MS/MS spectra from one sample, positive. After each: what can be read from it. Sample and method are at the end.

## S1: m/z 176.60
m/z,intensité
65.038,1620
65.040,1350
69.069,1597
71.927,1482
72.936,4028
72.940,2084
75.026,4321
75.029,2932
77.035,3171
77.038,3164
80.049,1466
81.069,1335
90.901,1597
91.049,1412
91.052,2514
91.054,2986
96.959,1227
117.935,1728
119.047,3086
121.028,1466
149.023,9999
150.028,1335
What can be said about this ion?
Formula: undetermined. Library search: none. Elutes at 90 s.

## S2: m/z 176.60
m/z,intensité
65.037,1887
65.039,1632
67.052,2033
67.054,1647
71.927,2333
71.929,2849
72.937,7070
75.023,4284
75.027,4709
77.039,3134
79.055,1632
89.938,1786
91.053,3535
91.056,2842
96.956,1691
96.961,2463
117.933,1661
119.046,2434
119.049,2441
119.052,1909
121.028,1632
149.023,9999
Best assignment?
Formula: undetermined. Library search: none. Elutes at 102 s.

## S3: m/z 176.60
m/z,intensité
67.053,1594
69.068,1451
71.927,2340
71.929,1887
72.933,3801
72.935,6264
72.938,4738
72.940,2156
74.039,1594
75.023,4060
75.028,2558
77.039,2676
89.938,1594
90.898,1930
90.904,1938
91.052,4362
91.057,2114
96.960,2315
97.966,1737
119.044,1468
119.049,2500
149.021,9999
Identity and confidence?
Formula: undetermined. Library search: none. Elutes at 85 s.

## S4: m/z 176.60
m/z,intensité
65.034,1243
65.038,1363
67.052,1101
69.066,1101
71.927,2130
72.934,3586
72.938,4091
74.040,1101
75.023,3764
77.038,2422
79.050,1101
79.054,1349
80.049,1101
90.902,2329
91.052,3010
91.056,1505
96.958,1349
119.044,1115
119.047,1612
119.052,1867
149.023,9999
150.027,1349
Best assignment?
Formula: undetermined. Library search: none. Elutes at 98 s.

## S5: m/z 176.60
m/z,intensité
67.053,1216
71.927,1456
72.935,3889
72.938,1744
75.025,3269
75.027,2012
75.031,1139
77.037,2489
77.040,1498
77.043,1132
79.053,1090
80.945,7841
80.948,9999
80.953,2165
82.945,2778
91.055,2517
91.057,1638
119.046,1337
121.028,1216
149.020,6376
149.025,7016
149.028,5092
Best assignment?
Formula: undetermined. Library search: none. Elutes at 103 s.

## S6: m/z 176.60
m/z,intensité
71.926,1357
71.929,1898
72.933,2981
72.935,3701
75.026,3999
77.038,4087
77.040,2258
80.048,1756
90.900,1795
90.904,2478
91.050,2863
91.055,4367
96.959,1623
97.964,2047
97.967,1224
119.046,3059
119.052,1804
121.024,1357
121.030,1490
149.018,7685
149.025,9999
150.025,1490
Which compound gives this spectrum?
Formula: undetermined. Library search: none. Elutes at 95 s.

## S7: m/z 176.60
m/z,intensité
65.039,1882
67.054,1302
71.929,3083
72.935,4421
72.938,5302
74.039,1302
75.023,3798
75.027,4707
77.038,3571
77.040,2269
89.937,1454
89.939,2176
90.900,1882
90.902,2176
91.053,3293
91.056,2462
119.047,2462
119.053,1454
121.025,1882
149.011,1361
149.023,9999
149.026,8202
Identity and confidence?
Formula: undetermined. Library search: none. Elutes at 89 s.

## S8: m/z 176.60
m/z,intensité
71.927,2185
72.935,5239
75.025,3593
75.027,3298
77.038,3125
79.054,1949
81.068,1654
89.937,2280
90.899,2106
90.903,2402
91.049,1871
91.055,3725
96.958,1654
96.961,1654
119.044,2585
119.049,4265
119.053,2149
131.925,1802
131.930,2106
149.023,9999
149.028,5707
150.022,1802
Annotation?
Formula: undetermined. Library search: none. Elutes at 92 s.

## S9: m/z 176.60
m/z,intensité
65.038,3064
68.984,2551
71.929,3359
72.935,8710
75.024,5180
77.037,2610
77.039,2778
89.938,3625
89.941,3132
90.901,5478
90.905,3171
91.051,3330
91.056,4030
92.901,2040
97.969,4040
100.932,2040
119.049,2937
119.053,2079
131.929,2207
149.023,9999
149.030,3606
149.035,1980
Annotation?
Formula: undetermined. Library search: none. Elutes at 93 s.

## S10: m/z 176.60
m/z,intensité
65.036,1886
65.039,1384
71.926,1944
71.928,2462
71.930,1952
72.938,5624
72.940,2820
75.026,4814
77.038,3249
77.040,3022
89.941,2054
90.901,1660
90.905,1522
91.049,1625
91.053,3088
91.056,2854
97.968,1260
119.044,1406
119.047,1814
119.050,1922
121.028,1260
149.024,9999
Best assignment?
Formula: undetermined. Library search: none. Elutes at 87 s.

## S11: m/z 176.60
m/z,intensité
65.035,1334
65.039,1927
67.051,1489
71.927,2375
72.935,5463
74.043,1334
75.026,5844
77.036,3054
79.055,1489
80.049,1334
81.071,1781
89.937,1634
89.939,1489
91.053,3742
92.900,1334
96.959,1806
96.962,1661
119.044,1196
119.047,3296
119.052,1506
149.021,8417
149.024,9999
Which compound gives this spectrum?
Formula: undetermined. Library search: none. Elutes at 76 s.

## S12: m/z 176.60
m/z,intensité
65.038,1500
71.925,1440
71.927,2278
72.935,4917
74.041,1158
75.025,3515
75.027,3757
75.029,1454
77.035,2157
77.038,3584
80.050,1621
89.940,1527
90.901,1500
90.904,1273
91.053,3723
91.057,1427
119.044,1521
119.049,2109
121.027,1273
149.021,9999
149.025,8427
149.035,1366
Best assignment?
Formula: undetermined. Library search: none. Elutes at 97 s.

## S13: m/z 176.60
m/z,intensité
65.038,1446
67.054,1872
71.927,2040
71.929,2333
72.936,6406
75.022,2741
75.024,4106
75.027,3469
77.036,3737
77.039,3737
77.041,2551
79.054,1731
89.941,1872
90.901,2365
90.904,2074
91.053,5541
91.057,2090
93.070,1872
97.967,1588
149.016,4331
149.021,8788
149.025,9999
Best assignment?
Formula: undetermined. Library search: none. Elutes at 89 s.

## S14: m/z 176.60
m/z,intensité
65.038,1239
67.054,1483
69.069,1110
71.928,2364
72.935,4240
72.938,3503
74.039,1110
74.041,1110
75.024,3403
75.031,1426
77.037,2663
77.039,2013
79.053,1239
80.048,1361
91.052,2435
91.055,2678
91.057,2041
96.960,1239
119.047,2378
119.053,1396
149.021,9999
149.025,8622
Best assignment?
Formula: undetermined. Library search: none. Elutes at 78 s.

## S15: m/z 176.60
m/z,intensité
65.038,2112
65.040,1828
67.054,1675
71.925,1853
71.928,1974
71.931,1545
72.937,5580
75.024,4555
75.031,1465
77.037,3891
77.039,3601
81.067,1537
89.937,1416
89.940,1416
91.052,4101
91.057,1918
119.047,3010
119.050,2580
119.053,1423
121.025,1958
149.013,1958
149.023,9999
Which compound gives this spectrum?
Formula: undetermined. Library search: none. Elutes at 82 s.

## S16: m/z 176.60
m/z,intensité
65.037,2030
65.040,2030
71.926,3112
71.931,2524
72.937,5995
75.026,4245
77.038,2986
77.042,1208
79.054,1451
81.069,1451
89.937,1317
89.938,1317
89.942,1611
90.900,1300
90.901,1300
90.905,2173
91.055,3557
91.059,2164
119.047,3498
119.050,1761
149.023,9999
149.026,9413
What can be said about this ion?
Formula: undetermined. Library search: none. Elutes at 86 s.

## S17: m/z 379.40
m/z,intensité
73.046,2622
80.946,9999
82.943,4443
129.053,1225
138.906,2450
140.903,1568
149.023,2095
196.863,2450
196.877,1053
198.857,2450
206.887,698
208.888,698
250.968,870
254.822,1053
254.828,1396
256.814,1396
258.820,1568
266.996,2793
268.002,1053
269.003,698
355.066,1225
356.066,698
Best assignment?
Reads as siloxane background ion. This scan alone may not settle the call. (p = 0.93). Elutes at 104 s.

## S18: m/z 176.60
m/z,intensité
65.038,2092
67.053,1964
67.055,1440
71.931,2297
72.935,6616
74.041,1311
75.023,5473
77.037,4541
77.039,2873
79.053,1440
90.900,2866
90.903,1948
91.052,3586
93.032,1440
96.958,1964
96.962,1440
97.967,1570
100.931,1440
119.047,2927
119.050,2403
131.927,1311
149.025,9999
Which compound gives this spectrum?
Formula: undetermined. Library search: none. Elutes at 91 s.

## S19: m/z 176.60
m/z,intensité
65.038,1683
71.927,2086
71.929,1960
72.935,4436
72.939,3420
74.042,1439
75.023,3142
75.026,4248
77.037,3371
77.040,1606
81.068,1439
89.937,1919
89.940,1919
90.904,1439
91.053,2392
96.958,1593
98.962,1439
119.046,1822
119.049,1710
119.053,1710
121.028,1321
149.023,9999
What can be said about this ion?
Formula: undetermined. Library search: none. Elutes at 79 s.

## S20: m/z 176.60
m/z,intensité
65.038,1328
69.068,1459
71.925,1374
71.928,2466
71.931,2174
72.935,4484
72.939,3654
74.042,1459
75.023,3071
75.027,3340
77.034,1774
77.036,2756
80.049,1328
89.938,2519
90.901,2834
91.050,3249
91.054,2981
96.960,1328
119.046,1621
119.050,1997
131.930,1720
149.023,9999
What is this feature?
Formula: undetermined. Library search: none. Elutes at 96 s.

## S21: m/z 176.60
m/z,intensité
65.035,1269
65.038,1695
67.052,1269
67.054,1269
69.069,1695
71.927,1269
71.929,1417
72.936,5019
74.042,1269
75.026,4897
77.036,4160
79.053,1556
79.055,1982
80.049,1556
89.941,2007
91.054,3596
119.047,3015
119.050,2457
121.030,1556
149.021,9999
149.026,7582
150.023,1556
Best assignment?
Formula: undetermined. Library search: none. Elutes at 75 s.

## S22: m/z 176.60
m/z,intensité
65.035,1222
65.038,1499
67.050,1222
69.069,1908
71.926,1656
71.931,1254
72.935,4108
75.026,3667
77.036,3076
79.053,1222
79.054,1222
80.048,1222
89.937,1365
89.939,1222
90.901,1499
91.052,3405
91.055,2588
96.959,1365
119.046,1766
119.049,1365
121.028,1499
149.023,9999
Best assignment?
Formula: undetermined. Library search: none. Elutes at 80 s.

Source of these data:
Organism listed for the study: Water
Material: river water passive sampler extract
Method: in-house method, reversed-phase LC-HRMS
